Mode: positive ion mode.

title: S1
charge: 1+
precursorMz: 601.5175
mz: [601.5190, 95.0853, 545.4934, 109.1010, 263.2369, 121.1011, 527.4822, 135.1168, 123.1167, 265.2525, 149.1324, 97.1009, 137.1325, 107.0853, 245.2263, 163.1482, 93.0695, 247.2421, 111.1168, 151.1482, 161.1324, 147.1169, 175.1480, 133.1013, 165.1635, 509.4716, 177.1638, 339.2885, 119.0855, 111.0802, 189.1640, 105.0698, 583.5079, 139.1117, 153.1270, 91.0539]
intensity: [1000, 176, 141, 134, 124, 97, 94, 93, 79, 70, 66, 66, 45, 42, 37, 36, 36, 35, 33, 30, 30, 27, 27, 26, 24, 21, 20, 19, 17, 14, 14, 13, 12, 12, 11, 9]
ann: ["precursor", "C7H11+", "C36H65O3+ (C3H4O lost)", "C8H13+", "C18H31O+", "C9H13+", "C36H63O2+ (C3H6O2 lost)", "C10H15+", "C9H15+", "C18H33O+", "C11H17+", "C7H13+", "C10H17+", "C8H11+", "C18H29+", "C12H19+", "C7H9+", "C18H31+", "C8H15+", "C11H19+", "C12H17+", "C11H15+", "C13H19+", "C10H13+", "C12H21+", "C36H61O+ (C3H8O3 lost)", "C13H21+", "C21H39O3+", "C9H11+", "C7H11O+", "C14H21+", "C8H9+", "C39H67O3+ (H2O lost)", "C9H15O+", "C10H17O+", "C7H7+"]
-> Tentative composition C39H69O4+. Retention 22.4 min.

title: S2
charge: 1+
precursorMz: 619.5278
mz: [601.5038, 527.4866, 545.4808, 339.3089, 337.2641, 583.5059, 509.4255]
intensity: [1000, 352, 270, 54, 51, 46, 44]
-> Tentative composition C39H71O5+. This scan alone may not settle the call. Some main peaks are unassigned, so the spectrum may be mixed. Retention 22.4 min.

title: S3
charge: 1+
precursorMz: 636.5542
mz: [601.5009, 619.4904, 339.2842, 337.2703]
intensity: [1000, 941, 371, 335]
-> Tentative composition C39H74NO5+. This scan alone may not settle the call. Some main peaks are unassigned, so the spectrum may be mixed. Retention 22.5 min.

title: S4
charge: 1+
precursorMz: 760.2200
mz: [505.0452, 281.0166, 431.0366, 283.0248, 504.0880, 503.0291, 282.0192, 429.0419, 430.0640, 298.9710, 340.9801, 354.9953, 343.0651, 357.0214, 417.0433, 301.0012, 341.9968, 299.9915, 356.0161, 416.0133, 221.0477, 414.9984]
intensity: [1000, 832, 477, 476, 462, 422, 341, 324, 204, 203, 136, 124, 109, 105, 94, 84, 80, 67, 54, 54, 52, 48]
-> Likely siloxane background ion. This scan alone may not settle the call. Retention 22.6 min.

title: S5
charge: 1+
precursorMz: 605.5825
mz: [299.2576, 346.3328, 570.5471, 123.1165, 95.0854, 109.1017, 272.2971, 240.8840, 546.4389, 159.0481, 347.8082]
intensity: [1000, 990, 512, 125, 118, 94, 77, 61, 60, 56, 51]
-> Likely inorganic or metal-containing ion. This scan alone may not settle the call. Retention 22.6 min.

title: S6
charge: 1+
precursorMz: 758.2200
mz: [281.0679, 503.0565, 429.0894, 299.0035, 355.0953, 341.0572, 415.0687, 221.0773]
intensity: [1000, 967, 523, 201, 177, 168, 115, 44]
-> Likely siloxane background ion. This scan alone may not settle the call. Retention 22.7 min.

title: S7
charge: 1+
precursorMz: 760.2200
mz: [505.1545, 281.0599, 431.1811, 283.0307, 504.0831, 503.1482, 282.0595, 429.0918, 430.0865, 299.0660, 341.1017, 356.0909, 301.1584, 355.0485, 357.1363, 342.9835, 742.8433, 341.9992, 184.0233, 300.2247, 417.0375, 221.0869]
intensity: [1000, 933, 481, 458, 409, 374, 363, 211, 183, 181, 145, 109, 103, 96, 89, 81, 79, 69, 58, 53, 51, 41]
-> Likely siloxane background ion. This scan alone may not settle the call. Retention 22.8 min.

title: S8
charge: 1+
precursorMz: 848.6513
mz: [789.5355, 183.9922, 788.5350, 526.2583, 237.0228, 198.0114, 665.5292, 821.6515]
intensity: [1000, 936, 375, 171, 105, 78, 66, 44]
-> Ion formula C50H91NO7P+; adduct and structure open. This scan alone may not settle the call. Some main peaks are unassigned, so the spectrum may be mixed. Retention 22.8 min.

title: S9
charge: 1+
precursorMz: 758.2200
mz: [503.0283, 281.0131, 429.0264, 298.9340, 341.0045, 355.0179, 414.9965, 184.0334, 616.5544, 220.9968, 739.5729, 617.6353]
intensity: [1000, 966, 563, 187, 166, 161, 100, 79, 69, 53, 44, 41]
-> Likely siloxane background ion. This scan alone may not settle the call. Retention 22.9 min.

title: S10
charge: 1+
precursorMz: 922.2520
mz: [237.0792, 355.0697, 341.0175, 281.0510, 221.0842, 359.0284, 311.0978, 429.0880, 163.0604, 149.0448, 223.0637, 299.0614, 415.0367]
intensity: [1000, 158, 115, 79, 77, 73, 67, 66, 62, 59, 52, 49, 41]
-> Likely siloxane background ion. Retention 23.0 min.

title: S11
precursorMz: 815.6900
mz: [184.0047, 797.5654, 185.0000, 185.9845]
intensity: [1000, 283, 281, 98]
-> Tentative composition C47H94N2O6P+. The selected precursor is its M+2 isotope peak. Retention 23.1 min.

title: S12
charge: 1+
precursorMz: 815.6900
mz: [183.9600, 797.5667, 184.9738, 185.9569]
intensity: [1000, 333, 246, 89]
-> Tentative composition C47H94N2O6P+. The selected precursor is its M+2 isotope peak. Retention 23.3 min.

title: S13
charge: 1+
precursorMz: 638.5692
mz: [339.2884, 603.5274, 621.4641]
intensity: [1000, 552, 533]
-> Ion C39H76NO5+, likely [M+NH4]+ of C39H72O5; structure open. Retention 23.3 min.

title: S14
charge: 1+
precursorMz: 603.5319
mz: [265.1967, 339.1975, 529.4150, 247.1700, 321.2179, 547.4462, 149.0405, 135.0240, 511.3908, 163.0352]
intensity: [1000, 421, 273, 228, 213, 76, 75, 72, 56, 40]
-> Ion formula C39H71O4+; adduct and structure open. This scan alone may not settle the call. Retention 23.3 min.

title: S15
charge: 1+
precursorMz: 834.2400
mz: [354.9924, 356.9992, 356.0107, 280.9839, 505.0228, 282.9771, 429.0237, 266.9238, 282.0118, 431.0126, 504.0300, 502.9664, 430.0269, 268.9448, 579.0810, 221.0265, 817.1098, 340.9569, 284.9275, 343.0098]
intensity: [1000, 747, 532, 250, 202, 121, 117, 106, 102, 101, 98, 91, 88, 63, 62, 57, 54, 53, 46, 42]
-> Likely siloxane background ion. This scan alone may not settle the call. Retention 23.4 min.

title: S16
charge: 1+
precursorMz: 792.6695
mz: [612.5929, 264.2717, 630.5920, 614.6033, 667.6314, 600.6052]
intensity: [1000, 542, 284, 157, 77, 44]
ann: ["C38H78NO4+ (C10H12O3 lost)", null, "C42H78O3+•", null, null, "C41H78NO+ (C7H12O6 lost)"]
-> Probably HexCer 42:2;O2, C48H91NO8, as [M+H-H2O]+. Retention 23.5 min.

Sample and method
Species: Homo sapiens
Mass spectrometer: LTQ Velos ETD
Run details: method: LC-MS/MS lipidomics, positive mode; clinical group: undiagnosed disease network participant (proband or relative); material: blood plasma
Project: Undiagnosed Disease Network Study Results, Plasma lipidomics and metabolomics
